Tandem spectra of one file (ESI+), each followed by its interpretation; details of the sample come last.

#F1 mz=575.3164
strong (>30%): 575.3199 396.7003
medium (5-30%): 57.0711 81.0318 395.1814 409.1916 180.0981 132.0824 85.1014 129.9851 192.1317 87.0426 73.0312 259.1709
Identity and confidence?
Fragments with one fitting formula: 87.0426 C4H7O2+, 85.1014 C6H13+, 57.0711 C4H9+. Observed at 3.2 min.

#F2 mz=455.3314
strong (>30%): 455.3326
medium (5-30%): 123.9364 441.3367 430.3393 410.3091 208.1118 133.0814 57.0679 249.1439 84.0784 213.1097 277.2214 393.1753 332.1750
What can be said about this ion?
Best ion formula, uncertain: C24H48NaO6+. A better scan would help confirm this. Observed at 2.9 min.

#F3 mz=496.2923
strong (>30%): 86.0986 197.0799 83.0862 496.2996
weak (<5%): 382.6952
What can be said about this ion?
Best ion formula, uncertain: C28H44NNaO3P+. This ion alone may not settle the call. Observed at 3.0 min.

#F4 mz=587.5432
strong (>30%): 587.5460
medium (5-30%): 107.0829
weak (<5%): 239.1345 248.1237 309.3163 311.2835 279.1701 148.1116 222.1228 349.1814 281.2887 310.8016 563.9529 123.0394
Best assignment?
The ion is C36H72N2NaO2+. This ion alone may not settle the call. Observed at 3.2 min.

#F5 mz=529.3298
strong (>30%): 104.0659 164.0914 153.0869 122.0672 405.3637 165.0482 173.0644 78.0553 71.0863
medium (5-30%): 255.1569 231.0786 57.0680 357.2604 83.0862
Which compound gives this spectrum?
Fragments with one fitting formula: 83.0862 C6H11+, 78.0553 C2H8NO2+, 71.0863 C5H11+. Formula candidates: C27H49N2O6S+ (score 0.21, explains 84%). Observed at 3.2 min.

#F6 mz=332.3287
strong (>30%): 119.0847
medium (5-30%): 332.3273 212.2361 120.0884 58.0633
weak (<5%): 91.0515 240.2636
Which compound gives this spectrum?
[M]+ of C23H42N; probably Benzyl-dimethyl-tetradecylammonium, CCCCCCCCCCCCCC[N+](C)(C)Cc1ccccc1 or a near isomer. A better scan would help confirm this. Estimated probability 0.84. Observed at 2.9 min.
Candidates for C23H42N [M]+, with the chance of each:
  Benzyl-dimethyl-tetradecylammonium, CCCCCCCCCCCCCC[N+](C)(C)Cc1ccccc1 0.84
  not listed 0.16
Fragment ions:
  119.0847 C9H11+
  212.2361 C14H30N+
  332.3273 precursor

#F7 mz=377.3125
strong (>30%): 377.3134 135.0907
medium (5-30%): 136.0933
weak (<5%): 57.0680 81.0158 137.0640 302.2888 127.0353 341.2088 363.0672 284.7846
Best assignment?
Formula candidates: C23H41N2O2+ (score 0.11, explains 39%). Observed at 2.9 min.

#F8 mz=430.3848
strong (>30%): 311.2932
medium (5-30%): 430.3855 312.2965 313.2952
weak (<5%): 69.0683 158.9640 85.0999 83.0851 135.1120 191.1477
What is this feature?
[M]+ of C25H52NO4; a weak lead is bis(2-hydroxyethyl)-methyl-(2-octadecanoyloxyethyl)azanium, CCCCCCCCCCCCCCCCCC(=O)OCC[N+](C)(CCO)CCO or something close to it. Estimated probability 0.60. Observed at 3.1 min.
Candidates, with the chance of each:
  bis(2-hydroxyethyl)-methyl-(2-octadecanoyloxyethyl)azanium, CCCCCCCCCCCCCCCCCC(=O)OCC[N+](C)(CCO)CCO as [M]+ 0.60
  2-(2-prop-2-enoxyethoxy)ethyl octadecanoate, C=CCOCCOCCOC(=O)CCCCCCCCCCCCCCCCC as [M+NH4]+ 0.04
  2-[2-[2-(methylamino)ethoxy]ethoxy]ethyl octadecanoate, CCCCCCCCCCCCCCCCCC(=O)OCCOCCOCCNC as [M+H]+ 0.03
  not listed 0.33
Fragment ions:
  69.0683 C5H9+
  311.2932 C20H39O2+
  430.3855 precursor

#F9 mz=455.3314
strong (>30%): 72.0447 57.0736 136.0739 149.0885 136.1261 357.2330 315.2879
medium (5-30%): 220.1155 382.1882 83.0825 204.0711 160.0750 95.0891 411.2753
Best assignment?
Best ion formula, uncertain: C24H48NaO6+. A better scan would help confirm this. Much of the strong signal is not assigned to this ion. Observed at 2.8 min.

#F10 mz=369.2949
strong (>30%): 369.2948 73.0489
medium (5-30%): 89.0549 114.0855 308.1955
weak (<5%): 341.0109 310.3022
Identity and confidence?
Likely siloxane background ion. A better scan would help confirm this. Estimated probability 0.93. Observed at 2.9 min.

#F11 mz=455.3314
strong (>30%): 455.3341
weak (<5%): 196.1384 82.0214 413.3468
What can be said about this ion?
Best ion formula, uncertain: C24H48NaO6+. A better scan would help confirm this. Observed at 2.9 min.

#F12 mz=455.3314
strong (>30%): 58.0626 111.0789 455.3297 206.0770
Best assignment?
Best ion formula, uncertain: C24H48NaO6+. A better scan would help confirm this. Observed at 2.9 min.

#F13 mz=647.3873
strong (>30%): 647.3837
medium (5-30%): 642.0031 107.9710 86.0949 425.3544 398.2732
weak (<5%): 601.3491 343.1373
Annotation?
Neutral losses: C2H6O to 601.3491. Fragments with one fitting formula: 86.0949 C5H12N+. Possible markers: 86.0949 (leucine or isoleucine immonium). Observed at 3.1 min.

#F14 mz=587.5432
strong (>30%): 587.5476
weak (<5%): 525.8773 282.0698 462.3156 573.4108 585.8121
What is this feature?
The ion is C36H72N2NaO2+. This ion alone may not settle the call. Observed at 3.2 min.

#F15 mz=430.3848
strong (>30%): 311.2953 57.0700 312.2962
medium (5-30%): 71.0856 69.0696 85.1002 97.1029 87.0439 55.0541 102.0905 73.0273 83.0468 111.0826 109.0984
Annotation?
Best ion formula, uncertain: C25H52NO4+. Estimated probability 0.53. Observed at 3.1 min.
Fragment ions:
  55.0541 C4H7+
  57.0700 C4H9+
  69.0696 C5H9+
  71.0856 C5H11+
  73.0273 C3H5O2+
  85.1002 C6H13+
  87.0439 C4H7O2+
  102.0905 C5H12NO+
  311.2953 C20H39O2+

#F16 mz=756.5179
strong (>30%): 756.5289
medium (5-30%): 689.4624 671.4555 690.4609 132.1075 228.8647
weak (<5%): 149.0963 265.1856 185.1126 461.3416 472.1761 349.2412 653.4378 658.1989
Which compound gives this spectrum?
Best ion formula, uncertain: C41H75NO9P+. A better scan would help confirm this. Estimated probability 0.68. Observed at 3.1 min.
Fragment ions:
  149.0963 C10H13O+
  671.4555 C37H68O8P+ (loss of C4H7NO)

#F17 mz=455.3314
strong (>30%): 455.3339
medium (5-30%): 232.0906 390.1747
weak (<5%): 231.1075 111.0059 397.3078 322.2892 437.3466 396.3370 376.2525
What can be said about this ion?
Best ion formula, uncertain: C24H48NaO6+. A better scan would help confirm this. Observed at 2.9 min.

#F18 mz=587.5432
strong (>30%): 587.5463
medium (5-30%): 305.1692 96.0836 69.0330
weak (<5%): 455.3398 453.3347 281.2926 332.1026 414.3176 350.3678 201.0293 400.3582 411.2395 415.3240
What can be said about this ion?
The ion is C36H72N2NaO2+. This ion alone may not settle the call. Observed at 3.1 min.

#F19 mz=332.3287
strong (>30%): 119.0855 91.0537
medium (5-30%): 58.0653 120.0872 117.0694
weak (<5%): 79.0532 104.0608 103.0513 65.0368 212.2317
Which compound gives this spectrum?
[M]+ of C23H42N; a weak lead is dodecyl-[(4-ethylphenyl)methyl]-dimethylazanium, CCCCCCCCCCCC[N+](C)(C)Cc1ccc(CC)cc1 or something close to it. Estimated probability 0.69. Observed at 2.9 min.
Candidates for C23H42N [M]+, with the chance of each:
  dodecyl-[(4-ethylphenyl)methyl]-dimethylazanium, CCCCCCCCCCCC[N+](C)(C)Cc1ccc(CC)cc1 0.69
  not listed 0.31
Fragment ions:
  58.0653 C3H8N+
  79.0532 C6H7+
  91.0537 C7H7+
  117.0694 C9H9+
  119.0855 C9H11+

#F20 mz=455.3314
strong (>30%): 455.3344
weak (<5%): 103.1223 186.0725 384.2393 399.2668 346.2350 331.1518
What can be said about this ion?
Best ion formula, uncertain: C24H48NaO6+. A better scan would help confirm this. Observed at 2.9 min.

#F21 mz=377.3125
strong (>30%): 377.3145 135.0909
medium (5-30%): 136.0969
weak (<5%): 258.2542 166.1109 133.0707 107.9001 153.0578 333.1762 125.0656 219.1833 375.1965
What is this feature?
Formula candidates: C23H41N2O2+ (score 0.13, explains 56%). Observed at 2.9 min.

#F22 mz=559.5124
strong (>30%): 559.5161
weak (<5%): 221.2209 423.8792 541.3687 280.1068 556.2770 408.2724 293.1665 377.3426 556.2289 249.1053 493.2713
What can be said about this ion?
Best ion formula, uncertain: C34H68N2NaO2+. This ion alone may not settle the call. Observed at 3.0 min.

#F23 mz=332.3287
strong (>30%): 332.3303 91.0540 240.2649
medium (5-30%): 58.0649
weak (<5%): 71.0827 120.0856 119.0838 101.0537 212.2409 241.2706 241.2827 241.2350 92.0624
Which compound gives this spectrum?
[M]+ of C23H42N; probably Benzyl-dimethyl-tetradecylammonium, CCCCCCCCCCCCCC[N+](C)(C)Cc1ccccc1 or a near isomer. A better scan would help confirm this. Estimated probability 0.89. Observed at 2.9 min.
Candidates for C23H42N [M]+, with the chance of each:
  Benzyl-dimethyl-tetradecylammonium, CCCCCCCCCCCCCC[N+](C)(C)Cc1ccccc1 0.89
  not listed 0.11
Fragment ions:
  58.0649 C3H8N+
  91.0540 C7H7+
  119.0838 C9H11+
  332.3303 precursor

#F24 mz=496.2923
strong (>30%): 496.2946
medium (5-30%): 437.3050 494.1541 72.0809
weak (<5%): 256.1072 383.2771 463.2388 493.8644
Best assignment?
Best ion formula, uncertain: C28H44NNaO3P+. This ion alone may not settle the call. Observed at 3.0 min.

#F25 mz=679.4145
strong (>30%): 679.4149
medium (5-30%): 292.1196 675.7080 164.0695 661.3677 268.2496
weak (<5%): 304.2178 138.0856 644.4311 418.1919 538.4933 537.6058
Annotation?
Best ion formula, uncertain: C39H60NaO8+. This ion alone may not settle the call. Observed at 2.8 min.

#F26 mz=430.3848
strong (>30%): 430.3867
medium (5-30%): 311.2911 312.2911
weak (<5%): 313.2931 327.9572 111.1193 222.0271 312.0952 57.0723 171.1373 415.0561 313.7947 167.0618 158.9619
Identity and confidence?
[M]+ of C25H52NO4; a weak lead is bis(2-hydroxyethyl)-methyl-(2-octadecanoyloxyethyl)azanium, CCCCCCCCCCCCCCCCCC(=O)OCC[N+](C)(CCO)CCO or something close to it. Estimated probability 0.59. Observed at 3.1 min.
Candidates, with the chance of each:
  bis(2-hydroxyethyl)-methyl-(2-octadecanoyloxyethyl)azanium, CCCCCCCCCCCCCCCCCC(=O)OCC[N+](C)(CCO)CCO as [M]+ 0.59
  2-(2-prop-2-enoxyethoxy)ethyl octadecanoate, C=CCOCCOCCOC(=O)CCCCCCCCCCCCCCCCC as [M+NH4]+ 0.04
  2-[2-[2-(methylamino)ethoxy]ethoxy]ethyl octadecanoate, CCCCCCCCCCCCCCCCCC(=O)OCCOCCOCCNC as [M+H]+ 0.03
  not listed 0.34
Fragment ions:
  171.1373 C10H19O2+
  311.2911 C20H39O2+
  312.2911 C19H38NO2+
  430.3867 precursor

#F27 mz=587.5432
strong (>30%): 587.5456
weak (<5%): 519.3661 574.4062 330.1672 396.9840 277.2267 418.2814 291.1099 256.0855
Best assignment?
The ion is C36H72N2NaO2+. This ion alone may not settle the call. Observed at 3.2 min.

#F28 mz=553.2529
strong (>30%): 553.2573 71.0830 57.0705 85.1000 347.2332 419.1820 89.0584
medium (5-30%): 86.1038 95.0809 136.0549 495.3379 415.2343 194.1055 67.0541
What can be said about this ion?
Fragments with one fitting formula: 89.0584 C4H9O2+, 85.1000 C6H13+, 57.0705 C4H9+. Possible markers: 89.0584 (polyethylene glycol unit). Observed at 2.8 min.

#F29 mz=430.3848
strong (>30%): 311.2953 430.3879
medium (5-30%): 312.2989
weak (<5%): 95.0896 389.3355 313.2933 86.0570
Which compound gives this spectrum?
[M]+ of C25H52NO4; a weak lead is bis(2-hydroxyethyl)-methyl-(2-octadecanoyloxyethyl)azanium, CCCCCCCCCCCCCCCCCC(=O)OCC[N+](C)(CCO)CCO or something close to it. Estimated probability 0.62. Observed at 3.1 min.
Candidates, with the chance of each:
  bis(2-hydroxyethyl)-methyl-(2-octadecanoyloxyethyl)azanium, CCCCCCCCCCCCCCCCCC(=O)OCC[N+](C)(CCO)CCO as [M]+ 0.62
  2-(2-prop-2-enoxyethoxy)ethyl octadecanoate, C=CCOCCOCCOC(=O)CCCCCCCCCCCCCCCCC as [M+NH4]+ 0.04
  2-[2-[2-(methylamino)ethoxy]ethoxy]ethyl octadecanoate, CCCCCCCCCCCCCCCCCC(=O)OCCOCCOCCNC as [M+H]+ 0.03
  not listed 0.31
Fragment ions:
  311.2953 C20H39O2+
  430.3879 precursor

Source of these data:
Sample origin: Antarctic bacteria
MS platform: Agilent QTOF
Study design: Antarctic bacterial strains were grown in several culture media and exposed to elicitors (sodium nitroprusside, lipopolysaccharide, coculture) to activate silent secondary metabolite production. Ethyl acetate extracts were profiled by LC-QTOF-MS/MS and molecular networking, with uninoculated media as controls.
This injection: medium: GYA; treatment: sodium nitroprusside (SNP)
Study: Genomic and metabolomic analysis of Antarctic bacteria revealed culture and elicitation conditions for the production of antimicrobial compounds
Tags: Metabolome, Antarctic, Bacteria
MassIVE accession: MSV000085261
